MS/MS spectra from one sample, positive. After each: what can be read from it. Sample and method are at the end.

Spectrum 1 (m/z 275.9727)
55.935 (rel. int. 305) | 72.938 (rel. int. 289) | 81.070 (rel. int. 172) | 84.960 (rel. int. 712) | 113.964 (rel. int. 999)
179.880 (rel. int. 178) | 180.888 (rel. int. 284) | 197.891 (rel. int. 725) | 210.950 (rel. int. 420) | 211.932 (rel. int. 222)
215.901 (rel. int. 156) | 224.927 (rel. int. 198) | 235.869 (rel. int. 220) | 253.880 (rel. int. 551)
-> Likely inorganic or metal-containing ion. Retention time: 373 s.

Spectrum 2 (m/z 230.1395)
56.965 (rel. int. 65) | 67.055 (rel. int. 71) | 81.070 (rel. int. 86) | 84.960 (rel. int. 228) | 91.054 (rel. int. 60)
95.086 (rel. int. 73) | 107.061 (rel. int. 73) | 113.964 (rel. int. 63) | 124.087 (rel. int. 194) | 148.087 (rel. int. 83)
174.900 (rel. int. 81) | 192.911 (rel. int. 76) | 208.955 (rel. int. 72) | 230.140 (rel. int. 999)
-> Ion formula probably C12H16N5+. Retention time: 373 s.
Assigned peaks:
  67.055 = C5H7+ (C7H9N5 lost)
  81.070 = C6H9+ (C6H7N5 lost)
  91.054 = C7H7+ (C5H9N5 lost)
  95.086 = C7H11+ (C5H5N5 lost)
  107.061 = C6H7N2+ (C6H9N3 lost)
  124.087 = C6H10N3+ (C6H6N2 lost)
  148.087 = C8H10N3+ (C4H6N2 lost)
  230.140 = C12H16N5+ (precursor)

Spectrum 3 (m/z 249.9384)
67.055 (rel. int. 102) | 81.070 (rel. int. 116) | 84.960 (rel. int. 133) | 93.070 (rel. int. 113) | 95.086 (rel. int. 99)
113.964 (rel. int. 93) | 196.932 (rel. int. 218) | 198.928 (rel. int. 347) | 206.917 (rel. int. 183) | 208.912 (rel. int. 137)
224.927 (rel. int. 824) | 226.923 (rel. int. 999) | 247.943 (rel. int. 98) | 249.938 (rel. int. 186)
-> Likely inorganic or metal-containing ion. Retention time: 372 s.

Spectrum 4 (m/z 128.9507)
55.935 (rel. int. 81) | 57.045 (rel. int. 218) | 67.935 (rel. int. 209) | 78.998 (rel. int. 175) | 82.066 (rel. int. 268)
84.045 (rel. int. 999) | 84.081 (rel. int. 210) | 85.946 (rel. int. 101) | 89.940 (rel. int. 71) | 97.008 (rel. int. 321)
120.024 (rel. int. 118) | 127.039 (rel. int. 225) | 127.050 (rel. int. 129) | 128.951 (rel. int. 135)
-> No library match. No formula scored well. Neutral losses: HNCO to 85.946. Retention time: 375 s.

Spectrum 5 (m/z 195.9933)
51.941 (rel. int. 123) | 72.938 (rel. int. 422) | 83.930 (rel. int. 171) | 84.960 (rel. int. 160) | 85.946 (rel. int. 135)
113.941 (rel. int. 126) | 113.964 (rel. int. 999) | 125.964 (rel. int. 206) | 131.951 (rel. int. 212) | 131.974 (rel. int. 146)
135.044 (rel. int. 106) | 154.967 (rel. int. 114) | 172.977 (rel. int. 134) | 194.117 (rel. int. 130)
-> Likely inorganic or metal-containing ion. Retention time: 373 s.

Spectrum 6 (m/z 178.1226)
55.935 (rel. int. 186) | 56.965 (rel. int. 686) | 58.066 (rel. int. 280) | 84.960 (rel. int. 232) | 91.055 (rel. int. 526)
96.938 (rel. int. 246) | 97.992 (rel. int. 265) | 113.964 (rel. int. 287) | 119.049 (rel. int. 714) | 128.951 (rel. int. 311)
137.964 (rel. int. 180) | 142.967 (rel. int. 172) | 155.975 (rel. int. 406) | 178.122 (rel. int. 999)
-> Ion C11H16NO+, likely [M+H]+ of C11H15NO; structure open. Much of the strong signal is not assigned to this ion. Retention time: 373 s.

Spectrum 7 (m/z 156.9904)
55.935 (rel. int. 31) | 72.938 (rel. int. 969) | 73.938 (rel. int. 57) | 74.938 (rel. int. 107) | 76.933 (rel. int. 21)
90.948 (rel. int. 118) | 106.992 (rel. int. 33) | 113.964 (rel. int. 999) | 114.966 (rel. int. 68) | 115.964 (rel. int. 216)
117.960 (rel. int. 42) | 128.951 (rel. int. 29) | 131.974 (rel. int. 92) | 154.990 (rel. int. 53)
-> Likely inorganic or metal-containing ion. Retention time: 372 s.

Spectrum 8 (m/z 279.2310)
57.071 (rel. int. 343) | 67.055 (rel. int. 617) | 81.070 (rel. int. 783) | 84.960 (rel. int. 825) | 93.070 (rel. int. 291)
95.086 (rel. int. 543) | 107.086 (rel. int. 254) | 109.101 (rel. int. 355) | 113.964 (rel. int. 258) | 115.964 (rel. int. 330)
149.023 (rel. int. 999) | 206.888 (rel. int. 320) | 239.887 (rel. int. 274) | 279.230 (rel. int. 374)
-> Ion formula C18H31O2+; adduct and structure open. Likely class: Fatty Acyls. Retention time: 373 s.
Assigned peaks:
  57.071 = C4H9+
  67.055 = C5H7+
  81.070 = C6H9+ (C12H22O2 lost)
  93.070 = C7H9+ (C11H22O2 lost)
  95.086 = C7H11+ (C11H20O2 lost)
  107.086 = C8H11+ (C10H20O2 lost)
  109.101 = C8H13+ (C10H18O2 lost)
  279.230 = C18H31O2+ (precursor)

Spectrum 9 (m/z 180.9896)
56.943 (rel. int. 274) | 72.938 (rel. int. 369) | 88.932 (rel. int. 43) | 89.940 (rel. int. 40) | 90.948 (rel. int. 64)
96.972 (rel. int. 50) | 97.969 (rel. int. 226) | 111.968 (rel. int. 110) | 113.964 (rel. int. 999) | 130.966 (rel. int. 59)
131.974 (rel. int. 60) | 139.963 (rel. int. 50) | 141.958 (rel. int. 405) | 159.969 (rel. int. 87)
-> Likely inorganic or metal-containing ion. Retention time: 372 s.

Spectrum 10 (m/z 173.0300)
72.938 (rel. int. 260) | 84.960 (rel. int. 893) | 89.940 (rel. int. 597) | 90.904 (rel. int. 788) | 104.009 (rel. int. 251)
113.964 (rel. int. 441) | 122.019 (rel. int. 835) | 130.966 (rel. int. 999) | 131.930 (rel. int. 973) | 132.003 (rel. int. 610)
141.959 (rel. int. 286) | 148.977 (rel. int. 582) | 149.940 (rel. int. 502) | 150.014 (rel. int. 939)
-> Likely inorganic or metal-containing ion. Retention time: 373 s.

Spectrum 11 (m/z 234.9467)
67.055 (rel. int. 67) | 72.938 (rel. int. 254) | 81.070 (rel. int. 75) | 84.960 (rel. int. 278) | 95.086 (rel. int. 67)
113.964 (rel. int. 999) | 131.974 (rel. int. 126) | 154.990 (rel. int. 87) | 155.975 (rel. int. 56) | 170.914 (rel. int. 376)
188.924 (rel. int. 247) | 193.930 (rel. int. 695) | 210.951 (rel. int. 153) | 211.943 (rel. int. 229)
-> Likely inorganic or metal-containing ion. Retention time: 374 s.

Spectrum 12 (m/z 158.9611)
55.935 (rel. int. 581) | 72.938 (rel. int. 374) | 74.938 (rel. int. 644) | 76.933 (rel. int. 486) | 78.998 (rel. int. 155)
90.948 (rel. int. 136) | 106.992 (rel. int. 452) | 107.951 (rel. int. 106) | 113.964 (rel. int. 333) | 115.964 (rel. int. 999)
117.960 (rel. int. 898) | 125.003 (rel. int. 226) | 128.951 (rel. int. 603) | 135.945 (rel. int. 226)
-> Likely inorganic or metal-containing ion. Retention time: 373 s.

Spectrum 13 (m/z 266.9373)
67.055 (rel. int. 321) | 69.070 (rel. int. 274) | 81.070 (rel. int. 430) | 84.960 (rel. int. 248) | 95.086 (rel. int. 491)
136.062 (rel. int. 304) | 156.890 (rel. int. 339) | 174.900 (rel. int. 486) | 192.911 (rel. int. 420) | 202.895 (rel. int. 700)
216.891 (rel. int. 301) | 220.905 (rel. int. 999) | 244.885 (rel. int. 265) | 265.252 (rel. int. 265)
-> Likely inorganic or metal-containing ion. A better scan would help confirm this. Retention time: 372 s.

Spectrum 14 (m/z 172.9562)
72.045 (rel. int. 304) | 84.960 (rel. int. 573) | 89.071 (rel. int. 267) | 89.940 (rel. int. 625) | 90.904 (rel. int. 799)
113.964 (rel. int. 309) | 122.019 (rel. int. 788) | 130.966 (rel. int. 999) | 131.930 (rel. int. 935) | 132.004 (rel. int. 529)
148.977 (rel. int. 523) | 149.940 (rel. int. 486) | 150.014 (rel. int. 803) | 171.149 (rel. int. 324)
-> Likely inorganic or metal-containing ion. Retention time: 373 s.

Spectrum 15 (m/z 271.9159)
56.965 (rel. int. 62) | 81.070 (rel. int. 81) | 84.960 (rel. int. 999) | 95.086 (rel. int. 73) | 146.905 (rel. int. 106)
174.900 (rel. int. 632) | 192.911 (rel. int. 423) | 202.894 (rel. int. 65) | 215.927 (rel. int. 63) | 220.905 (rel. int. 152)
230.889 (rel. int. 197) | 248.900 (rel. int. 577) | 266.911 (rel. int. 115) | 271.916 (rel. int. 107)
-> Likely inorganic or metal-containing ion. Retention time: 371 s.

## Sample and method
Organism: Mus musculus
MS platform: Q Exactive
Material: heart slices
Extract: dichloromethane-methanol (3:1)
Method: C8 column, positive mode, Q Exactive
Project: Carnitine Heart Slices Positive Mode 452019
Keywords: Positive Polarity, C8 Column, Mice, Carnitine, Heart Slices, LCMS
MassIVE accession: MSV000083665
